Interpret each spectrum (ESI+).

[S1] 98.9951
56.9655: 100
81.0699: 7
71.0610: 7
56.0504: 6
Likely inorganic or metal-containing ion. This scan alone may not settle the call. Elutes at 257 s.

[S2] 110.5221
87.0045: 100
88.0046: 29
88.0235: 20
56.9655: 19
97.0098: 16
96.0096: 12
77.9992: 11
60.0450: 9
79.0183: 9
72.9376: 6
No confident match or formula. Elutes at 257 s.

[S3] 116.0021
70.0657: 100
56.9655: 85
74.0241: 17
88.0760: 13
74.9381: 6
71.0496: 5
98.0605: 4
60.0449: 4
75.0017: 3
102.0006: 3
No confident match or formula. Elutes at 258 s.

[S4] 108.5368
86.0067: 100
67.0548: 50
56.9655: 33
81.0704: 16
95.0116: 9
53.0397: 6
Unknown. Elutes at 259 s.

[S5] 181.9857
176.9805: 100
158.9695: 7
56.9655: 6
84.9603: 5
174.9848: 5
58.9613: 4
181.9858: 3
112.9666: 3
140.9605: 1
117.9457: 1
Likely inorganic or metal-containing ion. Elutes at 259 s.

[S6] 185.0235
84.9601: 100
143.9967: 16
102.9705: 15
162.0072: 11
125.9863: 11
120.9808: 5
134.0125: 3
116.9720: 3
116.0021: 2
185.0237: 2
Reads as calcium adduct ion (CaC5H9N2O3+). Elutes at 259 s.

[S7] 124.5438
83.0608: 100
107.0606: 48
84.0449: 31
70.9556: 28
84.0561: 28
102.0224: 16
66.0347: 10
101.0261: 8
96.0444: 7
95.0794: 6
No confident match or formula. Elutes at 259 s.

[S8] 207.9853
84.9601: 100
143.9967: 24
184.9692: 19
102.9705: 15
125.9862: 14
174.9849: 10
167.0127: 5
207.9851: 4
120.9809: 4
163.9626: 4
Likely inorganic or metal-containing ion. Elutes at 259 s.

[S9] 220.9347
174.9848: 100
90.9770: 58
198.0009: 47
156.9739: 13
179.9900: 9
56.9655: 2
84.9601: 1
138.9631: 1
Likely inorganic or metal-containing ion. Elutes at 261 s.

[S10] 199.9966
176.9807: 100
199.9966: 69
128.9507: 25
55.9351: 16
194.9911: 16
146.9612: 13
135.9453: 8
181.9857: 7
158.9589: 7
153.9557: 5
Likely inorganic or metal-containing ion. Elutes at 262 s.

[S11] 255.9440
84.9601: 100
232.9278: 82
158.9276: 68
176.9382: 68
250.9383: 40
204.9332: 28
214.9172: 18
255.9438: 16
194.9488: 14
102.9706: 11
Likely inorganic or metal-containing ion. Elutes at 263 s.

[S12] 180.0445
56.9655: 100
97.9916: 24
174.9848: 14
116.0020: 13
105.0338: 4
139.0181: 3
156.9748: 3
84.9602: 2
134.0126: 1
Reads as calcium adduct ion (CaC6H10N3O+). Elutes at 263 s.

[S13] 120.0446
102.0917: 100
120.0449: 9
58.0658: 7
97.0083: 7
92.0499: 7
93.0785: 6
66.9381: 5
Tentative composition C7H6NO+. This spectrum alone may not be enough to confirm it. Elutes at 266 s.

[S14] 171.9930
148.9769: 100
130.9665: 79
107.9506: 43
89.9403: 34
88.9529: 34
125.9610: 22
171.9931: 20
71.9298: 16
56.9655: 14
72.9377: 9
Likely inorganic or metal-containing ion. Elutes at 266 s.

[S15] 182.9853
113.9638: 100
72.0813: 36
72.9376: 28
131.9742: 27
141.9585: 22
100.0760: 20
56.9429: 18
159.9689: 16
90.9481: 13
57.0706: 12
Reads as iron adduct ion (FeC5H7N2O2+). Elutes at 267 s.

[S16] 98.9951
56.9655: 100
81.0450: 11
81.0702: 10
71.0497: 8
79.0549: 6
Likely inorganic or metal-containing ion. This scan alone may not settle the call. Elutes at 268 s.

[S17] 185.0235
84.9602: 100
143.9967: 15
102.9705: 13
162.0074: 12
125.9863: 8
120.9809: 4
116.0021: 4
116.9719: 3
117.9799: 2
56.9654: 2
Reads as calcium adduct ion (CaC5H9N2O3+). Elutes at 270 s.

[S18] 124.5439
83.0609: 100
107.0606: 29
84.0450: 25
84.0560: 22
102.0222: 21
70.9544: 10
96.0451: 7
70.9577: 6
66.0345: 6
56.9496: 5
No confident match or formula. Elutes at 270 s.

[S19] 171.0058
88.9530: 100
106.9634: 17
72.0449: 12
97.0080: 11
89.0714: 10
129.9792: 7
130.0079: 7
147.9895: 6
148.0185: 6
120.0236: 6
Unassigned. Elutes at 271 s.

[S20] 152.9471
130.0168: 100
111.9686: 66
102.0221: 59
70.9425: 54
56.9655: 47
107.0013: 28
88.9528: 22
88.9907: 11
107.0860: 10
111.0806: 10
Not annotated. Elutes at 272 s.

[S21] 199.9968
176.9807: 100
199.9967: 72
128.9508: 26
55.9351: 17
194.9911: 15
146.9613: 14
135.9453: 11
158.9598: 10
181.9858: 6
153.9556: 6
Likely inorganic or metal-containing ion. Elutes at 272 s.

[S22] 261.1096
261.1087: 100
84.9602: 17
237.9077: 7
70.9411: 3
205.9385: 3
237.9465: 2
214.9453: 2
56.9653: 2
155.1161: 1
Likely inorganic or metal-containing ion. Elutes at 273 s.

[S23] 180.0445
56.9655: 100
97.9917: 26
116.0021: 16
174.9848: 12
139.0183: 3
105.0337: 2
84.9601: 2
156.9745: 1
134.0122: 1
Reads as calcium adduct ion (CaC6H10N3O+). Elutes at 274 s.

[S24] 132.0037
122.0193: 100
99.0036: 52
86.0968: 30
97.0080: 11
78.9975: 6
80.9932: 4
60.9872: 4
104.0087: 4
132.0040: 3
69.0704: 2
Reads as magnesium adduct ion (MgC4H5O2Na+). Elutes at 274 s.

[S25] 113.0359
113.0347: 100 C4H5N2O2+ (precursor)
70.0293: 44 C3H4NO+ (HNCO lost)
69.0341: 27
96.0084: 25 C4H2NO2+ (NH3 lost)
90.0012: 6
70.9868: 4
95.0243: 4 C4H3N2O+ (H2O lost)
68.0501: 4
99.0065: 2
67.0548: 2
Tentatively Uracil, O=c1cc[nH]c(=O)[nH]1 (C4H4N2O2, [M+H]+). Elutes at 276 s.
Possible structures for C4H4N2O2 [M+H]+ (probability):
Uracil, O=c1cc[nH]c(=O)[nH]1: 0.52
other: 0.48

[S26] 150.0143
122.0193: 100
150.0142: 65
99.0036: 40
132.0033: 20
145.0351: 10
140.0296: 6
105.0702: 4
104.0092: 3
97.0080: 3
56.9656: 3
Losses from the precursor: H2O to 132.0033, CO to 122.0193. Elutes at 277 s.

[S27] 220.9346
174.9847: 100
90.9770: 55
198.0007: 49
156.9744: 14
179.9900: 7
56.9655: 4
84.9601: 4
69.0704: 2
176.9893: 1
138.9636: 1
Likely inorganic or metal-containing ion. Elutes at 277 s.

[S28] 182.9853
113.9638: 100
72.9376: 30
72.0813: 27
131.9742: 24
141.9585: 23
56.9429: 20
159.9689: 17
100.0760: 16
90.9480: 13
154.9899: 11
Reads as iron adduct ion (FeC5H7N2O2+). Elutes at 278 s.

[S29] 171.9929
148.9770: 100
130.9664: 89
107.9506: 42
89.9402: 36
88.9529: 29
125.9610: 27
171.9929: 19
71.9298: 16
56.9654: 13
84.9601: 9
Likely inorganic or metal-containing ion. Elutes at 278 s.

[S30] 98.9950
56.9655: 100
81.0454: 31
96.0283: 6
Likely inorganic or metal-containing ion. This scan alone may not settle the call. Elutes at 279 s.

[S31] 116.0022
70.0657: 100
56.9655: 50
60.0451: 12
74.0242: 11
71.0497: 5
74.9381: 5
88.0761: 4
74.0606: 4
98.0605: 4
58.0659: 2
No confident match or formula. Elutes at 280 s.

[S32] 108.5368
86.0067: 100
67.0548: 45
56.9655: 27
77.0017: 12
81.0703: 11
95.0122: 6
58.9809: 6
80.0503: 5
No confident match or formula. Elutes at 280 s.

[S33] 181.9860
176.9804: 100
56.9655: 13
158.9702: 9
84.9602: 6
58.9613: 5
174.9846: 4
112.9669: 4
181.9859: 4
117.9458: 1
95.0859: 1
Likely inorganic or metal-containing ion. Elutes at 280 s.

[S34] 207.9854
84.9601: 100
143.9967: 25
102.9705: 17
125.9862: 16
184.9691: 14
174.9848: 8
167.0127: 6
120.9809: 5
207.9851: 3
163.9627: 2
Likely inorganic or metal-containing ion. Elutes at 281 s.

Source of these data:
Instrument: Q Exactive Plus
Study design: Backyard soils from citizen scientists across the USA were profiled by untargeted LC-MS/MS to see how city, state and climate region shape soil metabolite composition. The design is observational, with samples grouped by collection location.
Sample metadata: extract: methanol/dichloromethane/ethyl acetate/acetonitrile 1:1:1:1; state: PA; method: C18 reverse phase, positive mode, Q Exactive Plus; setting: city: Hummelstown; material: backyard soil
Project: Universtiy of Oklahoma USA soils 2019
